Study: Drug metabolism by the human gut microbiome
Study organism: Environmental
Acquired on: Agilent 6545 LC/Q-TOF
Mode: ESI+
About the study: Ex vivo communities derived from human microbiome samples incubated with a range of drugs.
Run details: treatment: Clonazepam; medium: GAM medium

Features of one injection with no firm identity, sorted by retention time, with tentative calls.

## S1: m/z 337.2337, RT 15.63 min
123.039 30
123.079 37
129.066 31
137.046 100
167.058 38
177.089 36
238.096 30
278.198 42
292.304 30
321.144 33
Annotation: Best ion formula, uncertain: C18H34NaO4+. This ion alone may not settle the call. Much of the strong signal is not assigned to this ion.

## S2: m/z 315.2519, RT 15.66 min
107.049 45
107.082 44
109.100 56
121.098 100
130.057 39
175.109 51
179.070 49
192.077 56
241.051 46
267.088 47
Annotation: Best ion formula, uncertain: C18H35O4+. This scan alone may not settle the call. Much of the strong signal is not assigned to this ion.

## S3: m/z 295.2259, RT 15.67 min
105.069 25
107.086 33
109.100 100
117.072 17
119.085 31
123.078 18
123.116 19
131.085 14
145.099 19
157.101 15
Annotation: Best ion formula, uncertain: C18H31O3+. (p = 0.83).
Peak assignments: 157.101: C12H13+; 131.085: C10H11+; 123.116: C9H15+; 119.085: C9H11+; 109.100: C8H13+; 107.086: C8H11+; 105.069: C8H9+
Structure candidates for C18H30O3 [M+H]+, most likely first: juvenile hormone I, CCC(=CCCC(C)=CC(=O)OC)CCC1OC1(C)CC 0.19; other 0.81

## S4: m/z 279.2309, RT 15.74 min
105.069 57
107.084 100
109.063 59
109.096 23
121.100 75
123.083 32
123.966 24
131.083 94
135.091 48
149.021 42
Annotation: Best ion formula, uncertain: C18H31O2+. Much of the strong signal is not assigned to this ion.

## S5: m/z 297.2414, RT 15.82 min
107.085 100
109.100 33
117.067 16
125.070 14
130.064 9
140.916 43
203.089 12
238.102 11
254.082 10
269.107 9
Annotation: Ion C18H33O3+, likely [M+H]+ of C18H32O3; structure open. (p = 0.84).
Peak assignments: 109.100: C8H13+; 107.085: C8H11+

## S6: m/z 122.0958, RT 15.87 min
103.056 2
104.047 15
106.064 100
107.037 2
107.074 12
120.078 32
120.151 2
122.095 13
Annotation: Ion C8H12N+, likely [M+H]+ of C8H11N; structure open. This scan alone may not settle the call. (p = 0.86).
Peak assignments: 122.095: C8H12N+ (precursor); 106.064: C7H8N+ (loss of CH4)
Structure candidates for C8H11N [M+H]+, most likely first: 2,4,6-Trimethylpyridine, Cc1cc(C)nc(C)c1 0.11; N,N-Dimethylaniline, CN(C)c1ccccc1 0.05; other 0.84

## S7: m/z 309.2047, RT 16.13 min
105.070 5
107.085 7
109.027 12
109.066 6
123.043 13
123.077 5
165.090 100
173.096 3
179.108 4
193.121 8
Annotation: Candidate ion formulas, none certain: C18H29O4+, score 0.47. Fragments with one fitting formula: 105.070 C8H9+.

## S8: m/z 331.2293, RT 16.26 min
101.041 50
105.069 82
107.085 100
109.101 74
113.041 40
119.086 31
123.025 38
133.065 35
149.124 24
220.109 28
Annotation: Fragments with one fitting formula: 119.086 C9H11+, 109.101 C8H13+, 107.085 C8H11+, 105.069 C8H9+.

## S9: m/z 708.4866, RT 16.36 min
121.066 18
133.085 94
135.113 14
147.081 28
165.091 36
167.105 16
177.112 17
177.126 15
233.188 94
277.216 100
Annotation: Ion C36H70NO12+, likely [M+NH4]+ of C36H66O12; structure open. (p = 0.86).
Peak assignments: 277.216: C18H29O2+; 233.188: C16H25O+; 177.126: C12H17O+; 177.112: C8H17O4+; 167.105: C10H15O2+; 165.091: C10H13O2+; 147.081: C10H11O+; 133.085: C6H13O3+
Structure candidates for C36H66O12 [M+NH4]+, most likely first: Octoxynol-11, CC(C)(C)CC(C)(C)c1ccc(OCCOCCOCCOCCOCCOCCOCCOCCOCCOCCOCCO)cc1 0.44; CCCCCCCCc1ccc(OCCOCCOCCOCCOCCOCCOCCOCCOCCOCCOCCO)cc1 0.20; other 0.36

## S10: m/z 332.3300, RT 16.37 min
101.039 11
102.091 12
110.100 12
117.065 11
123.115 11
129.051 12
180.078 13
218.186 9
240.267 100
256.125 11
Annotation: Tentatively Benzyl-dimethyl-tetradecylammonium, CCCCCCCCCCCCCC[N+](C)(C)Cc1ccccc1 or a related isomer (C23H42N, [M]+). (p = 0.57).
Peak assignments: 240.267: C16H34N+ (loss of C7H8); 123.115: C9H15+
Structure candidates for C23H42N [M]+, most likely first: Benzyl-dimethyl-tetradecylammonium, CCCCCCCCCCCCCC[N+](C)(C)Cc1ccccc1 0.57; other 0.43

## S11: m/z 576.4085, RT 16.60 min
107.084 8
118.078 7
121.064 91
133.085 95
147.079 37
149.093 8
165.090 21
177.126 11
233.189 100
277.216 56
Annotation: Best ion formula, uncertain: C30H58NO9+. (p = 0.51).
Peak assignments: 277.216: C18H29O2+; 233.189: C16H25O+; 177.126: C12H17O+; 165.090: C10H13O2+; 147.079: C10H11O+; 133.085: C6H13O3+; 121.064: C8H9O+; 107.084: C8H11+

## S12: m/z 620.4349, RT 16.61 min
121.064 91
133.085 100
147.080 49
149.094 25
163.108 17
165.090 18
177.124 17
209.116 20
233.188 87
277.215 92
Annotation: Tentatively CCCCCCCCc1ccc(OCCOCCOCCOCCOCCOCCOCCOCCOCCO)cc1 or a related isomer (C32H58O10, [M+NH4]+). Likely class: Benzene and substituted derivatives. This scan alone may not settle the call. (p = 0.51).
Peak assignments: 277.215: C18H29O2+; 233.188: C16H25O+; 209.116: C12H17O3+; 165.090: C10H13O2+; 147.080: C10H11O+; 133.085: C6H13O3+; 121.064: C8H9O+
Structure candidates for C32H58O10 [M+NH4]+, most likely first: Igepal CA, CC(C)(C)CC(C)(C)c1ccc(OCCOCCOCCOCCOCCOCCOCCOCCOCCO)cc1 0.30; CCCCCCCCc1ccc(OCCOCCOCCOCCOCCOCCOCCOCCOCCO)cc1 0.12; other 0.58

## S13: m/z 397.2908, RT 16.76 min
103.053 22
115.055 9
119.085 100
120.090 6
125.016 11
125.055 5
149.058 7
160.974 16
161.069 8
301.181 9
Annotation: Fragments with one fitting formula: 119.085 C9H11+, 115.055 C9H7+.

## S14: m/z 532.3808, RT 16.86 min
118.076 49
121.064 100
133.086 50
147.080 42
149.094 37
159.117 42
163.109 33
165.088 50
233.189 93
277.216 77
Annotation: Tentatively CC(C)(C)CC(C)(C)c1ccc(OCCOCCOCCOCCOCCOCCOCCO)cc1 (C28H50O8, [M+NH4]+). Likely class: Benzene and substituted derivatives. (p = 0.61).
Peak assignments: 277.216: C18H29O2+; 233.189: C16H25O+; 159.117: C12H15+; 149.094: C10H13O+; 147.080: C10H11O+; 121.064: C8H9O+
Structure candidates for C28H50O8 [M+NH4]+, most likely first: CC(C)(C)CC(C)(C)c1ccc(OCCOCCOCCOCCOCCOCCOCCO)cc1 0.61; CCCCCCCCc1ccc(OCCOCCOCCOCCOCCOCCOCCO)cc1 0.07; other 0.32

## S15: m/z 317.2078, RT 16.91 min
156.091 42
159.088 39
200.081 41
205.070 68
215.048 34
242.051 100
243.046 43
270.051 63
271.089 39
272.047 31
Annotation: Composition C18H30NaO3+; not identified further. This ion alone may not settle the call. Much of the strong signal is not assigned to this ion.

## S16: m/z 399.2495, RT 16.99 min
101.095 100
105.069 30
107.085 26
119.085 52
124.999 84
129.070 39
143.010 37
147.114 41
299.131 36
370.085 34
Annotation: Tentatively Tri(butoxyethyl)phosphate, CCCCOCCOP(=O)(OCCOCCCC)OCCOCCCC (C18H39O7P, [M+H]+). (p = 0.61).
Peak assignments: 143.010: C2H8O5P+; 129.070: C10H9+; 124.999: C2H6O4P+; 119.085: C9H11+; 107.085: C8H11+; 105.069: C8H9+; 101.095: C6H13O+
Structure candidates for C18H39O7P [M+H]+, most likely first: Tri(butoxyethyl)phosphate, CCCCOCCOP(=O)(OCCOCCCC)OCCOCCCC 0.61; other 0.39

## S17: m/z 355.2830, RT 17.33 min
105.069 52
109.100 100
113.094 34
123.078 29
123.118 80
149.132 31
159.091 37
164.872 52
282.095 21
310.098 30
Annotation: Best ion formula, uncertain: C21H39O4+.

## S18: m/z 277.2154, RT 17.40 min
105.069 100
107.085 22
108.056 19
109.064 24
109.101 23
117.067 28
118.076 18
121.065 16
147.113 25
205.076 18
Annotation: Best ion formula, uncertain: C18H29O2+. (p = 0.73).
Peak assignments: 121.065: C8H9O+; 109.101: C8H13+; 109.064: C7H9O+; 107.085: C8H11+; 105.069: C8H9+
Structure candidates for C18H28O2 [M+H]+, most likely first: Bolandiol, CC12CCC3C4CCC(O)C=C4CCC3C1CCC2O 0.20; 19-Nor-5-androstenediol, CC12CCC3C4CCC(O)CC4=CCC3C1CCC2O 0.06; other 0.74

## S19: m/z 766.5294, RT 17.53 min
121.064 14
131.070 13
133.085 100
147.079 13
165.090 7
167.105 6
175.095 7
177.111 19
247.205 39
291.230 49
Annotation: Tentatively CCCCCCCCCc1ccc(OCCOCCOCCOCCOCCOCCOCCOCCOCCOCCOCCOCCO)cc1 or a related isomer (C39H72O13, [M+NH4]+). Likely class: Phenol ethers. (p = 0.53).
Peak assignments: 291.230: C19H31O2+; 247.205: C17H27O+; 177.111: C8H17O4+; 175.095: C8H15O4+; 167.105: C10H15O2+; 165.090: C10H13O2+; 147.079: C10H11O+; 133.085: C6H13O3+; 131.070: C6H11O3+; 121.064: C8H9O+
Structure candidates for C39H72O13 [M+NH4]+, most likely first: CCCCCCCCCc1ccc(OCCOCCOCCOCCOCCOCCOCCOCCOCCOCCOCCOCCO)cc1 0.36; CCC(C)CCC(CC)c1ccc(OCCOCCOCCOCCOCCOCCOCCOCCOCCOCCOCCOCCO)cc1 0.04; CCCCCCC(C)(C)c1ccc(OCCOCCOCCOCCOCCOCCOCCOCCOCCOCCOCCOCCO)cc1 0.03; other 0.57

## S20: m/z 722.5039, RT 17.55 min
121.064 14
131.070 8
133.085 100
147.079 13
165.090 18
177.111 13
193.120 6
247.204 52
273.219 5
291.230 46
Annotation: Tentatively CCCCCCCCCc1ccc(OCCOCCOCCOCCOCCOCCOCCOCCOCCOCCOCCO)cc1 or a related isomer (C37H68O12, [M+NH4]+). Likely class: Phenol ethers. (p = 0.53).
Peak assignments: 291.230: C19H31O2+; 273.219: C19H29O+; 247.204: C17H27O+; 193.120: C12H17O2+; 177.111: C8H17O4+; 165.090: C10H13O2+; 147.079: C10H11O+; 133.085: C6H13O3+; 131.070: C6H11O3+; 121.064: C8H9O+
Structure candidates for C37H68O12 [M+NH4]+, most likely first: CCCCCCCCCc1ccc(OCCOCCOCCOCCOCCOCCOCCOCCOCCOCCOCCO)cc1 0.39; CCCCCCC(C)(C)c1ccc(OCCOCCOCCOCCOCCOCCOCCOCCOCCOCCOCCO)cc1 0.05; CCC(C)CCC(CC)c1ccc(OCCOCCOCCOCCOCCOCCOCCOCCOCCOCCOCCO)cc1 0.05; CCCCCC(C)(CC)c1ccc(OCCOCCOCCOCCOCCOCCOCCOCCOCCOCCOCCO)cc1 0.04; other 0.47

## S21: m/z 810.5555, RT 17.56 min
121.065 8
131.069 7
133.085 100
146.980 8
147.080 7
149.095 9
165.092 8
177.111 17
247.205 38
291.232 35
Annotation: Tentatively CCCCCCCCCc1ccc(OCCOCCOCCOCCOCCOCCOCCOCCOCCOCCOCCOCCOCCO)cc1 or a related isomer (C41H76O14, [M+NH4]+). (p = 0.52).
Peak assignments: 291.232: C19H31O2+; 247.205: C17H27O+; 177.111: C8H17O4+; 165.092: C10H13O2+; 149.095: C10H13O+; 147.080: C10H11O+; 133.085: C6H13O3+; 131.069: C6H11O3+; 121.065: C8H9O+
Structure candidates for C41H76O14 [M+NH4]+, most likely first: CCCCCCCCCc1ccc(OCCOCCOCCOCCOCCOCCOCCOCCOCCOCCOCCOCCOCCO)cc1 0.38; CCC(C)CCC(CC)c1ccc(OCCOCCOCCOCCOCCOCCOCCOCCOCCOCCOCCOCCOCCO)cc1 0.06; CCCCCCC(C)(C)c1ccc(OCCOCCOCCOCCOCCOCCOCCOCCOCCOCCOCCOCCOCCO)cc1 0.05; CCCCCC(C)(CC)c1ccc(OCCOCCOCCOCCOCCOCCOCCOCCOCCOCCOCCOCCOCCO)cc1 0.04; other 0.47

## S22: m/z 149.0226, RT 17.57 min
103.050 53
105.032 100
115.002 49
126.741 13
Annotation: Best ion formula, uncertain: C8H5O3+. Much of the strong signal is not assigned to this ion.

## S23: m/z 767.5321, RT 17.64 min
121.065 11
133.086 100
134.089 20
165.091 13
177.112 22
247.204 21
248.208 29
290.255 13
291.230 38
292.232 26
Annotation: Best ion formula, uncertain: C39H76NO13+. What was isolated is the M+1 isotope of that ion. (p = 0.55)

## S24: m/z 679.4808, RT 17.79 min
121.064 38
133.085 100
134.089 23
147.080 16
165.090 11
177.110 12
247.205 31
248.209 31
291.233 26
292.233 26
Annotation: Tentatively CCCCCCCCCc1ccc(OCCOCCOCCOCCOCCOCCOCCOCCOCCOCCO)cc1 or a related isomer (C35H64O11, [M+NH4]+). What was isolated is the M+1 isotope of that ion. (p = 0.51)

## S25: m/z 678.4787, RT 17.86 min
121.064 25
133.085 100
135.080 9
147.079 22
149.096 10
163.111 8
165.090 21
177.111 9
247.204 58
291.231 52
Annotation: Tentatively CCCCCCCCCc1ccc(OCCOCCOCCOCCOCCOCCOCCOCCOCCOCCO)cc1 or a related isomer (C35H64O11, [M+NH4]+). Likely class: Phenol ethers. (p = 0.52).
Peak assignments: 291.231: C19H31O2+; 247.204: C17H27O+; 177.111: C8H17O4+; 165.090: C10H13O2+; 163.111: C11H15O+; 149.096: C10H13O+; 147.079: C10H11O+; 135.080: C9H11O+; 133.085: C6H13O3+; 121.064: C8H9O+
Structure candidates for C35H64O11 [M+NH4]+, most likely first: CCCCCCCCCc1ccc(OCCOCCOCCOCCOCCOCCOCCOCCOCCOCCO)cc1 0.29; CC(C)CC(C)CC(C)c1ccc(OCCOCCOCCOCCOCCOCCOCCOCCOCCOCCO)cc1 0.06; CCC(C)CCC(CC)c1ccc(OCCOCCOCCOCCOCCOCCOCCOCCOCCOCCO)cc1 0.06; CCCCCCC(C)(C)c1ccc(OCCOCCOCCOCCOCCOCCOCCOCCOCCOCCO)cc1 0.04; CC(C)CCCCCCc1ccc(OCCOCCOCCOCCOCCOCCOCCOCCOCCOCCO)cc1 0.03; other 0.52

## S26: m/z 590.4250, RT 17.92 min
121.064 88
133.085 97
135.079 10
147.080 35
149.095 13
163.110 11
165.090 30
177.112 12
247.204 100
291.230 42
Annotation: Tentatively CCCCCCCCCc1ccc(OCCOCCOCCOCCOCCOCCOCCOCCO)cc1 or a related isomer (C31H56O9, [M+NH4]+). This scan alone may not settle the call. (p = 0.51).
Peak assignments: 291.230: C19H31O2+; 247.204: C17H27O+; 165.090: C10H13O2+; 163.110: C11H15O+; 149.095: C10H13O+; 147.080: C10H11O+; 135.079: C9H11O+; 121.064: C8H9O+
Structure candidates for C31H56O9 [M+NH4]+, most likely first: CCCCCCCCCc1ccc(OCCOCCOCCOCCOCCOCCOCCOCCO)cc1 0.26; CCCCCCC(C)(C)c1ccc(OCCOCCOCCOCCOCCOCCOCCOCCO)cc1 0.05; CCC(C)CCC(CC)c1ccc(OCCOCCOCCOCCOCCOCCOCCOCCO)cc1 0.03; CCCCC(CCCC)c1ccc(OCCOCCOCCOCCOCCOCCOCCOCCO)cc1 0.03; CCCCCC(C)(CC)c1ccc(OCCOCCOCCOCCOCCOCCOCCOCCO)cc1 0.03; other 0.60

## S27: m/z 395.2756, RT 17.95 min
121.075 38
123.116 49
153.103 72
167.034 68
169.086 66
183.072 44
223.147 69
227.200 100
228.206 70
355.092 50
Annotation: Fragments with one fitting formula: 153.103 C8H13N2O+.

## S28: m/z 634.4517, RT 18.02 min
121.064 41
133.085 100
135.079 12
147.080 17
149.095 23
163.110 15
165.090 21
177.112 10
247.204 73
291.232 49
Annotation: Tentatively Nonoxynol-9, CCCCCCCCCc1ccc(OCCOCCOCCOCCOCCOCCOCCOCCOCCO)cc1 (C33H60O10, [M+NH4]+). Likely class: Phenol ethers. (p = 0.51).
Peak assignments: 291.232: C19H31O2+; 247.204: C17H27O+; 177.112: C8H17O4+; 165.090: C10H13O2+; 163.110: C11H15O+; 149.095: C10H13O+; 147.080: C10H11O+; 135.079: C9H11O+; 133.085: C6H13O3+; 121.064: C8H9O+
Structure candidates for C33H60O10 [M+NH4]+, most likely first: Nonoxynol-9, CCCCCCCCCc1ccc(OCCOCCOCCOCCOCCOCCOCCOCCOCCO)cc1 0.51; CCC(C)CCC(CC)c1ccc(OCCOCCOCCOCCOCCOCCOCCOCCOCCO)cc1 0.07; CCC(C)CC(C)(CC)c1ccc(OCCOCCOCCOCCOCCOCCOCCOCCOCCO)cc1 0.06; CCCCCCC(C)(C)c1ccc(OCCOCCOCCOCCOCCOCCOCCOCCOCCO)cc1 0.05; other 0.31

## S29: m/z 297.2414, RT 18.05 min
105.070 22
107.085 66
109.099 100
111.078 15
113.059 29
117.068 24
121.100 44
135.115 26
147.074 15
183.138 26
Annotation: Best ion formula, uncertain: C18H33O3+. This scan alone may not settle the call. (p = 0.79).
Peak assignments: 183.138: C11H19O2+; 121.100: C9H13+; 117.068: C9H9+; 113.059: C6H9O2+; 107.085: C8H11+; 105.070: C8H9+

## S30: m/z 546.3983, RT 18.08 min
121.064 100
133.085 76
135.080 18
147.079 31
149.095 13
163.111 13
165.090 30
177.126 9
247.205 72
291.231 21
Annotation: Tentatively CCCCCCCCCc1ccc(OCCOCCOCCOCCOCCOCCOCCO)cc1 or a related isomer (C29H52O8, [M+NH4]+). (p = 0.50).
Peak assignments: 291.231: C19H31O2+; 247.205: C17H27O+; 177.126: C12H17O+; 165.090: C10H13O2+; 163.111: C11H15O+; 149.095: C10H13O+; 147.079: C10H11O+; 135.080: C9H11O+; 121.064: C8H9O+
Structure candidates for C29H52O8 [M+NH4]+, most likely first: CCCCCCCCCc1ccc(OCCOCCOCCOCCOCCOCCOCCO)cc1 0.21; CCCCCCC(C)(C)c1ccc(OCCOCCOCCOCCOCCOCCOCCO)cc1 0.17; other 0.62

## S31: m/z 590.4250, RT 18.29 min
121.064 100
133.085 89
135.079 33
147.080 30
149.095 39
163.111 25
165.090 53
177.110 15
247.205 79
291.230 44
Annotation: Tentatively CCCCCCCCCc1ccc(OCCOCCOCCOCCOCCOCCOCCOCCO)cc1 or a related isomer (C31H56O9, [M+NH4]+). This scan alone may not settle the call. (p = 0.51).
Peak assignments: 291.230: C19H31O2+; 247.205: C17H27O+; 165.090: C10H13O2+; 163.111: C11H15O+; 149.095: C10H13O+; 147.080: C10H11O+; 135.079: C9H11O+; 121.064: C8H9O+
Structure candidates for C31H56O9 [M+NH4]+, most likely first: CCCCCCCCCc1ccc(OCCOCCOCCOCCOCCOCCOCCOCCO)cc1 0.26; CCCCCCC(C)(C)c1ccc(OCCOCCOCCOCCOCCOCCOCCOCCO)cc1 0.05; CCC(C)CCC(CC)c1ccc(OCCOCCOCCOCCOCCOCCOCCOCCO)cc1 0.03; CCCCC(CCCC)c1ccc(OCCOCCOCCOCCOCCOCCOCCOCCO)cc1 0.03; CCCCCC(C)(CC)c1ccc(OCCOCCOCCOCCOCCOCCOCCOCCO)cc1 0.03; other 0.60

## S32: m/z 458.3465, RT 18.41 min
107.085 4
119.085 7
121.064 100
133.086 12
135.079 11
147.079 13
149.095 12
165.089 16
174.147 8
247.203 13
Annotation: Tentatively CCCCCCCCCc1ccc(OCCOCCOCCOCCOCCO)cc1 (C25H44O6, [M+NH4]+). (p = 0.64).
Peak assignments: 247.203: C17H27O+; 174.147: C9H20NO2+; 165.089: C10H13O2+; 149.095: C10H13O+; 147.079: C10H11O+; 135.079: C9H11O+; 121.064: C8H9O+; 119.085: C9H11+; 107.085: C8H11+
Structure candidates for C25H44O6 [M+NH4]+, most likely first: CCCCCCCCCc1ccc(OCCOCCOCCOCCOCCO)cc1 0.64; other 0.36

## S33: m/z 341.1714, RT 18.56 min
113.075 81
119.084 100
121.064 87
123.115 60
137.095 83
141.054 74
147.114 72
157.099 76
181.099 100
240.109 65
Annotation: Best ion formula, uncertain: C19H26NaO4+. This ion alone may not settle the call. (p = 0.72).
Peak assignments: 141.054: C7H9O3+; 137.095: C9H13O+; 121.064: C8H9O+

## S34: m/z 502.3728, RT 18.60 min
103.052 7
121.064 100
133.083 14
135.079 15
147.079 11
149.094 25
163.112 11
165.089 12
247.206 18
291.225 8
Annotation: Tentatively CCCCCCCCCc1ccc(OCCOCCOCCOCCOCCOCCO)cc1 (C27H48O7, [M+NH4]+). Likely class: Phenol ethers. (p = 0.62).
Peak assignments: 247.206: C17H27O+; 165.089: C10H13O2+; 163.112: C11H15O+; 149.094: C10H13O+; 147.079: C10H11O+; 135.079: C9H11O+; 121.064: C8H9O+
Structure candidates for C27H48O7 [M+NH4]+, most likely first: CCCCCCCCCc1ccc(OCCOCCOCCOCCOCCOCCO)cc1 0.62; other 0.38
